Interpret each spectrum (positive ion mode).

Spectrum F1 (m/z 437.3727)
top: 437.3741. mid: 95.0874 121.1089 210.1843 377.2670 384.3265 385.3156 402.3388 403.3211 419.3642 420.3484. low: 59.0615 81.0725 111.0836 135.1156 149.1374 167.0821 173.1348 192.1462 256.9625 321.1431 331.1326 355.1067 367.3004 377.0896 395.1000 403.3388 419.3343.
Best ion formula, uncertain: C26H49N2O3+. Retention time: 57 s.

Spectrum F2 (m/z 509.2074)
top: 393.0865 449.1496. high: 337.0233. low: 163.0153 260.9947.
Candidate ion formulas, none certain: C22H39O9P2+, score 0.48; C31H29N2O5+, score 0.14. Retention time: 58 s.

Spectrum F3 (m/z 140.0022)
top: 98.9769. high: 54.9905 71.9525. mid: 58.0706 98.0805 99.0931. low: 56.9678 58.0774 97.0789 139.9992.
Reads as inorganic or metal-containing ion. Confidence 0.80. Retention time: 61 s.

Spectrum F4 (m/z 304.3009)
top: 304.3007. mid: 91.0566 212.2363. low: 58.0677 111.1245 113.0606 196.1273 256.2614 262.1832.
Composition C21H38N+; not identified further. A better scan would help confirm this. Retention time: 61 s.

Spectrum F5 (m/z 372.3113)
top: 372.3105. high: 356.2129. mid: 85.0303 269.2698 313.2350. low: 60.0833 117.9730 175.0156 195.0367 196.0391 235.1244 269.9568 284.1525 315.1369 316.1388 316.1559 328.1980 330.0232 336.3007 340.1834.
Best ion formula, uncertain: C21H42NO4+. Retention time: 62 s.

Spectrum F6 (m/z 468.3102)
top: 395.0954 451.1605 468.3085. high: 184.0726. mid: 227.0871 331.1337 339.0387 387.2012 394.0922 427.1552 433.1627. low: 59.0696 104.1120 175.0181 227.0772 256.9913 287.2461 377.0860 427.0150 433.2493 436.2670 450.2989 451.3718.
Best ion formula, uncertain: C22H47NO7P+. A better scan would help confirm this. Retention time: 63 s.

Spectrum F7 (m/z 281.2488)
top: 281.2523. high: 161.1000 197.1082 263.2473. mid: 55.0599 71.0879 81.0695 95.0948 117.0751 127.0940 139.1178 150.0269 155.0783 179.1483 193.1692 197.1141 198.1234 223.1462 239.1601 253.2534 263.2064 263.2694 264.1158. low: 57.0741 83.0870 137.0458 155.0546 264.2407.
Neutral losses: CO to 253.2534. Small ions: 81.0695 C6H9+. Retention time: 64 s.

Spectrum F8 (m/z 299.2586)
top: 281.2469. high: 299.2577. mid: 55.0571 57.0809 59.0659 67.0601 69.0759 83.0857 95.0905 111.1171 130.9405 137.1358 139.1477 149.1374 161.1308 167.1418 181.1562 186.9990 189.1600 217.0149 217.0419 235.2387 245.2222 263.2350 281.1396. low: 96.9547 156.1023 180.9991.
Likely formula C18H34O3 ([M+H]+, ion C18H35O3+). A better scan would help confirm this. Confidence 0.82. Retention time: 64 s.
Peaks:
  83.0857: C6H11+
  111.1171: C8H15+ (C10H20O3 lost)
  139.1477: C10H19+ (C8H16O3 lost)
  281.2469: C18H33O2+ (H2O lost)
  299.2577: precursor
Possible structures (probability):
  0.06 10-Oxooctadecanoic acid, CCCCCCCCC(=O)CCCCCCCCC(=O)O as [M+H]+
  0.03 12-Oxooctadecanoic acid, CCCCCCC(=O)CCCCCCCCCCC(=O)O as [M+H]+
  0.03 9,10-Dihydroxystearic acid, CCCCCCCCC(O)C(O)CCCCCCCC(=O)O as [M+H-H2O]+
  0.88 other

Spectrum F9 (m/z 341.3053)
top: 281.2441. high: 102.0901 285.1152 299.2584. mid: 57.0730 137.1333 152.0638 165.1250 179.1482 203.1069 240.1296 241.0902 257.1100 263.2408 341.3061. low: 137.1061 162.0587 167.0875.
Best ion formula, uncertain: C21H41O3+. Retention time: 64 s.

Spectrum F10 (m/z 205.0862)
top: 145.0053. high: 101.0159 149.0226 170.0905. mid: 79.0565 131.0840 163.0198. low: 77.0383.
Composition C12H13O3+; not identified further. A better scan would help confirm this. Much of the strong signal is not assigned to this ion. Retention time: 66 s.

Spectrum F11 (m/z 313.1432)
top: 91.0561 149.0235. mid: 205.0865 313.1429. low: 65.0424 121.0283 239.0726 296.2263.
Tentatively Benzyl butyl phthalate, CCCCOC(=O)c1ccccc1C(=O)OCc1ccccc1 or a related isomer (C19H20O4, [M+H]+). Class: Benzene and substituted derivatives. Confidence 0.56. Retention time: 67 s.
Peaks:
  149.0235: C8H5O3+ (C11H16O lost)
  205.0865: C12H13O3+ (C7H8O lost)
  313.1429: precursor
Possible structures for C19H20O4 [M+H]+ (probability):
  0.56 Benzyl butyl phthalate, CCCCOC(=O)c1ccccc1C(=O)OCc1ccccc1
  0.44 other

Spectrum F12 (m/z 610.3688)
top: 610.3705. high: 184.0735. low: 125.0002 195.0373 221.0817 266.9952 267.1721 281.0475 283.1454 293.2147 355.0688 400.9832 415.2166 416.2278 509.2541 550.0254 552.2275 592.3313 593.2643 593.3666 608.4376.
Best ion formula, uncertain: C29H57NO10P+. Confidence 0.64. Retention time: 67 s.
Peaks:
  184.0735: C5H15NO4P+
  610.3705: precursor

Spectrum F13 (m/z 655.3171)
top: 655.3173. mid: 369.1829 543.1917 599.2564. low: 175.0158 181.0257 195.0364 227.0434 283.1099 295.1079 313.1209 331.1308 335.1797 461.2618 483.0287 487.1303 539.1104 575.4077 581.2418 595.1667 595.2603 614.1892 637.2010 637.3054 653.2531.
Candidate ion formulas, none certain: C34H47N4O7S+, score 0.09. Neutral losses: C4H8 to 599.2564. Retention time: 73 s.

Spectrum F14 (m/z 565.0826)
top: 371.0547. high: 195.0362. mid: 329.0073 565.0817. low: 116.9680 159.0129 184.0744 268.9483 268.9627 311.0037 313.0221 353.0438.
Candidate ion formulas, none certain: C16H27N2O16P2+, score 0.13; C27H22N2O8PS+, score 0.11. Retention time: 75 s.

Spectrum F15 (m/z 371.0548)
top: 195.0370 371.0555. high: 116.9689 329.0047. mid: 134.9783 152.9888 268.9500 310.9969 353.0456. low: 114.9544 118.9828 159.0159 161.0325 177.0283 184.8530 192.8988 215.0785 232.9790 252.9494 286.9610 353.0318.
Reads as metal adduct ion. Confidence 0.78. Retention time: 77 s.

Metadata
Species named by the depositors: Homo sapiens/Rattus norvegicus
Study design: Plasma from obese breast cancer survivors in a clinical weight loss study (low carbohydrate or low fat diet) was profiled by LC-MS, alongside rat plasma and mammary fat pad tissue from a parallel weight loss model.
Method: QTOF positive mode
Project: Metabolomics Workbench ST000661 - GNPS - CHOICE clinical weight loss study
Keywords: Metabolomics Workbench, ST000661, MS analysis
